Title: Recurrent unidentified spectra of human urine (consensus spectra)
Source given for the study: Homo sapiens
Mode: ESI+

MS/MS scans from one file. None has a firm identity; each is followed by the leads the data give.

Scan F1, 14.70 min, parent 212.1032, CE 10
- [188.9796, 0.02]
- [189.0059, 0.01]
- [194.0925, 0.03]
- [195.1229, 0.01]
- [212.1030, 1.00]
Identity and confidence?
Best ion formula, uncertain: C9H14N3O3+.

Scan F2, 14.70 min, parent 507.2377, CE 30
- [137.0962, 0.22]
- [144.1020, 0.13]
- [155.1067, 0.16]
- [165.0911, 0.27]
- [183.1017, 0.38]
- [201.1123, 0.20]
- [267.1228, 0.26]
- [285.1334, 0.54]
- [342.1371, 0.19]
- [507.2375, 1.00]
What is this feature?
Low-mass fragments fit 155.1067 C9H15O2+, 144.1020 C7H14NO2+, 137.0962 C9H13O+. Candidate ion formulas, none certain: C22H39N2O9S+ (96% of fragment height). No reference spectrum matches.

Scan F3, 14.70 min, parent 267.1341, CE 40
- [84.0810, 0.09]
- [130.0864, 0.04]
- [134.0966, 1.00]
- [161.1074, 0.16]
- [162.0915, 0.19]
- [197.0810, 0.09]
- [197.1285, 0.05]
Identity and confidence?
Likely formula C13H18N2O4 ([M+H]+, ion C13H19N2O4+). Likely class: Carboxylic acids and derivatives. This scan alone may not settle the call. Estimated probability 0.83.
Fragment ions: 197.1285 = C10H17N2O2+ (loss of C3H2O2) | 197.0810 = C10H13O4+ (loss of C3H6N2) | 162.0915 = C10H12NO+ (loss of C3H7NO3) | 161.1074 = C10H13N2+ (loss of C3H6O4) | 134.0966 = C9H12N+ (loss of C4H7NO4) | 130.0864 = C6H12NO2+ (loss of C7H7NO2) | 84.0810 = C5H10N+ (loss of C8H9NO4)
Structure candidates for C13H18N2O4 [M+H]+, most likely first: CC(=O)NC(CCCCn1cccc1C=O)C(=O)O (in silico) (18%) | other (82%)

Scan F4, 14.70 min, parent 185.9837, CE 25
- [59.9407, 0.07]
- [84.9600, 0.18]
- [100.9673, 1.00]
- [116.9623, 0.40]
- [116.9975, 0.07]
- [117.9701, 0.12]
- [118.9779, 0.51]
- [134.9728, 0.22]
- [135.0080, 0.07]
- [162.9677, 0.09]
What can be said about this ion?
Reads as inorganic or metal-containing ion. Estimated probability 0.80.

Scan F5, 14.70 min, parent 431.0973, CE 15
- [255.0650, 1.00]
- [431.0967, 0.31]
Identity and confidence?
Likely formula C21H18O10 ([M+H]+, ion C21H19O10+). This ion alone may not settle the call. Estimated probability 0.88.
Fragment ions: 431.0967 = precursor | 255.0650 = C15H11O4+ (loss of C6H8O6)

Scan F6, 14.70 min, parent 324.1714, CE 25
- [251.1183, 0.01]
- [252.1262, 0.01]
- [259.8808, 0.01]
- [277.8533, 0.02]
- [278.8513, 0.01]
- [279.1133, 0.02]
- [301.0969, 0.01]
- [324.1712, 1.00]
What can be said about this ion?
Best ion formula, uncertain: C19H22N3O2+. Estimated probability 0.61.
Fragment ions: 324.1712 = precursor | 279.1133 = C17H15N2O2+ (loss of C2H7N) | 252.1262 = C16H16N2O+• | 251.1183 = C16H15N2O+ (loss of C3H7NO)

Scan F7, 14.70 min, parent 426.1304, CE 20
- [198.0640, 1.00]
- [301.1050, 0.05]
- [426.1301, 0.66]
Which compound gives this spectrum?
Likely formula C19H22ClN5O3 ([M+Na]+, ion C19H22ClN5NaO3+). This ion alone may not settle the call. Estimated probability 0.89.

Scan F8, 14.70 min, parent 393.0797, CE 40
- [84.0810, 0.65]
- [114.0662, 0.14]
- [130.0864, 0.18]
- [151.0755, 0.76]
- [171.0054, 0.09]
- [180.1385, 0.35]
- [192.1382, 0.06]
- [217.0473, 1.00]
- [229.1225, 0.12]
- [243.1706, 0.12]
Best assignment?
Neutral losses: C6H8O6 to 217.0473. Low-mass fragments fit 151.0755 C9H11O2+, 130.0864 C6H12NO2+, 114.0662 C4H8N3O+, 84.0810 C5H10N+. Possible markers: 84.0810 (lysine or pipecolate immonium). No confident formula. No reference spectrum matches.
